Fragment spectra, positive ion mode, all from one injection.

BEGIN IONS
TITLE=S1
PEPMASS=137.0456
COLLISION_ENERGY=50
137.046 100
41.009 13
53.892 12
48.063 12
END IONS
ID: Ion formula probably C5H5N4O+. It comes off at 1.1 min.

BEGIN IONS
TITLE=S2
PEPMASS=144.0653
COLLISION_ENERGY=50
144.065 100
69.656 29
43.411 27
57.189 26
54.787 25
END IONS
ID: Ion formula C6H10NO3+; adduct and structure open. A better scan would help confirm this. The spectrum may be mixed. It comes off at 1.1 min.

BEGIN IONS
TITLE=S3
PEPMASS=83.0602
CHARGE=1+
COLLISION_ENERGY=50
42.034 100 C2H4N+
83.060 28 C4H7N2+ precursor
40.551 3
45.831 3
END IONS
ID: Ion formula C4H7N2+; adduct and structure open. A better scan would help confirm this. It comes off at 1.1 min.

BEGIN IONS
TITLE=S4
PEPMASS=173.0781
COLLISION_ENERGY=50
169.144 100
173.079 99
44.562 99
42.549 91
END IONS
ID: Ion formula C6H14NaO4+; adduct and structure open. This ion alone may not settle the call. Some main peaks are unassigned, so the spectrum may be mixed. It comes off at 1.1 min.

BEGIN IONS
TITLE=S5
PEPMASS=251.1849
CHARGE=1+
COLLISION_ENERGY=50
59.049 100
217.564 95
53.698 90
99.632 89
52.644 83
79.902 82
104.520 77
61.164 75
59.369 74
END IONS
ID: Ion formula C12H27O5+; adduct and structure open. A better scan would help confirm this. Some main peaks are unassigned, so the spectrum may be mixed. It comes off at 1.1 min.

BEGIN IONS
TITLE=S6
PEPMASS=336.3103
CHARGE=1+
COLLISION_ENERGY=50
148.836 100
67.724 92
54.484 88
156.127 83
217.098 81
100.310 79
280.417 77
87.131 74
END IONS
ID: Ion formula C18H42NO4+; adduct and structure open. A better scan would help confirm this. Some main peaks are unassigned, so the spectrum may be mixed. It comes off at 1.1 min.

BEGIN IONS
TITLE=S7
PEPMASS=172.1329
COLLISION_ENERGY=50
109.102 100 C8H13+
67.054 84 C5H7+
116.660 46
104.825 46
56.050 45 C3H6N+
43.205 43
64.367 43
END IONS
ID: C9H18NO2+; most likely C9H17NO2 as [M+H]+. No structure assigned. It comes off at 1.1 min.
Structure candidates for C9H17NO2 [M+H]+, most likely first: 2-aminonon-8-enoic acid, C=CCCCCCC(N)C(=O)O (0.08); 3-amino-1-propan-2-ylcyclopentane-1-carboxylic acid, CC(C)C1(C(=O)O)CCC(N)C1 (0.04); none of these (0.88)

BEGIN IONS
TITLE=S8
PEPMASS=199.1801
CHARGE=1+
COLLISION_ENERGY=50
74.096 100 C4H12N+
136.107 29
100.076 28 C5H10NO+
55.919 24
END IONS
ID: C11H23N2O+; most likely C11H22N2O as [M+H]+. No structure assigned. Class: Organic carbonic acids and derivatives. It comes off at 1.1 min.
Structure candidates for C11H22N2O [M+H]+, most likely first: 3-cyclohexyl-1,1-diethylurea, CCN(CC)C(=O)NC1CCCCC1 (0.44); none of these (0.56)

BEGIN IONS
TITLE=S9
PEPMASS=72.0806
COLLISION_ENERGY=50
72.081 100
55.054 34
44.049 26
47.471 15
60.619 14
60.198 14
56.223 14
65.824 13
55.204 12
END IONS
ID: C4H10N+; most likely C4H9N as [M+H]+. No structure assigned. It comes off at 1.1 min.

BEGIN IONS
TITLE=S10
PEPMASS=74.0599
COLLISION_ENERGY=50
46.065 100 C2H8N+
74.060 25 C3H8NO+ precursor
57.070 21
56.049 14 C3H6N+
42.034 10 C2H4N+
55.987 5
END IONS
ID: C3H8NO+; most likely C3H7NO as [M+H]+. No structure assigned. The spectrum may be mixed. It comes off at 1.1 min.
Structure candidates for C3H7NO [M+H]+, most likely first: Dimethylformamide, CN(C)C=O (0.49); N-Methylacetamide, CNC(C)=O (0.11); none of these (0.40)

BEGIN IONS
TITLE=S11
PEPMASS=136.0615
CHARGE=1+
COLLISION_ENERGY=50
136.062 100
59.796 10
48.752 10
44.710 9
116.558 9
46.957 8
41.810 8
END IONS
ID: Ion formula C5H6N5+; adduct and structure open. A better scan would help confirm this. It comes off at 1.1 min.

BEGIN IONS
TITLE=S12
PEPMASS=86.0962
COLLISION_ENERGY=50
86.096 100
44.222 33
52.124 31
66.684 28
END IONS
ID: Ion formula C5H12N+; adduct and structure open. A better scan would help confirm this. It comes off at 1.1 min.

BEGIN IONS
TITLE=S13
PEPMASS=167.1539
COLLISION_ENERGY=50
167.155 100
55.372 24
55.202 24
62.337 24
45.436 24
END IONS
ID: Ion formula probably C10H19N2+. A better scan would help confirm this. It comes off at 1.1 min.

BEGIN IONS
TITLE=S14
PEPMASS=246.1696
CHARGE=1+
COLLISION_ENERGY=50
85.028 100 C4H5O2+
54.557 21
147.123 19
END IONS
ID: Ion formula C12H24NO4+; adduct and structure open. A better scan would help confirm this. It comes off at 1.1 min.

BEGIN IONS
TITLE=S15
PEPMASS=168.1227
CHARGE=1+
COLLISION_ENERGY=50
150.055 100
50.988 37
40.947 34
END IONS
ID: Ion formula probably C6H18NO4+. A better scan would help confirm this. Some main peaks are unassigned, so the spectrum may be mixed. The spectrum may be mixed. It comes off at 1.1 min.

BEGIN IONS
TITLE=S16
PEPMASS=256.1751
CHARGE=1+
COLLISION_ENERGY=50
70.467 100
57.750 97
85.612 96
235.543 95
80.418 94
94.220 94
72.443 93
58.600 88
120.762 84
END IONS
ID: Ion formula C10H26NO6+; adduct and structure open. A better scan would help confirm this. Some main peaks are unassigned, so the spectrum may be mixed. It comes off at 1.1 min.

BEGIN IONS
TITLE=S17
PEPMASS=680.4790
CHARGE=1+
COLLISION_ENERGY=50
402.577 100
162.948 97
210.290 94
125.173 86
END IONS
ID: Ion formula probably C42H67NO4P+. This ion alone may not settle the call. Some main peaks are unassigned, so the spectrum may be mixed. It comes off at 1.1 min.

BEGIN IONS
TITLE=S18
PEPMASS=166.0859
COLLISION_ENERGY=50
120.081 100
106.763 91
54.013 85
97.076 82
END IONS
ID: C9H12NO2+; most likely C9H11NO2 as [M+H]+. No structure assigned. Some main peaks are unassigned, so the spectrum may be mixed. It comes off at 1.1 min.

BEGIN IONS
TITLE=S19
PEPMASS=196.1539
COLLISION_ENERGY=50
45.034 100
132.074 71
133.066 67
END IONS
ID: Ion formula probably C8H22NO4+. The spectrum may be mixed. It comes off at 1.1 min.

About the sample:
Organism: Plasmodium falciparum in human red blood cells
Instrument: Thermo Orbitrap Exploris 240
Sample metadata: time: 12 h; health: infected; strain: PfD7-GFP; treatment: vehicle (DMSO); material: red blood cells; chromatography: HILIC; Atlantis Premier BEH Z-HILIC (100 x 2.1mm, 1.7um)
Project: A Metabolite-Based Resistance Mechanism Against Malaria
